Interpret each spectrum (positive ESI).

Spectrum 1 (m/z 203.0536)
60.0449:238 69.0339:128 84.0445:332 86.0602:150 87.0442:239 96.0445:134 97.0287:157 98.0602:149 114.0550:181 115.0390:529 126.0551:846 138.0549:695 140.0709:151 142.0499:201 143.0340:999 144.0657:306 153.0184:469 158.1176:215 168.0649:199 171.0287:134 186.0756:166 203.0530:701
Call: Precursor loses CH4O to 171.0287. By mass alone: 142.0499 C6H8NO3+, 115.0390 C5H7O3+, 87.0442 C4H7O2+, 84.0445 C4H6NO+, 60.0449 C2H6NO+. Possible markers: 84.0445 (glutamate or glutamine fragment). Retention time: 26 s.

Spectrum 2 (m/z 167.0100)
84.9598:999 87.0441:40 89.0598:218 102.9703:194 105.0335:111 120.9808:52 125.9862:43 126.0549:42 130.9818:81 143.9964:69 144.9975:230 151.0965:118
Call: Reads as inorganic or metal-containing ion. (p = 0.80). Retention time: 27 s.

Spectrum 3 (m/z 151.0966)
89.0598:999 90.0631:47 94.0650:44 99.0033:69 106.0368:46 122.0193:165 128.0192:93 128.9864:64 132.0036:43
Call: Ion C6H15O4+, likely [M+H]+ of C6H14O4; structure open. This scan alone may not settle the call. (p = 0.83). Retention time: 27 s.
Ranked candidates for C6H14O4 [M+H]+: Triethylene glycol, OCCOCCOCCO (42%) | other (58%)
Peak assignments: 89.0598 = C4H9O2+ (loss of C2H6O2)

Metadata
Sample origin: Homo sapiens
Instrument: Q Exactive
Material: feces
Extract: ethanol-water (9:1)
Time: day 3
Method: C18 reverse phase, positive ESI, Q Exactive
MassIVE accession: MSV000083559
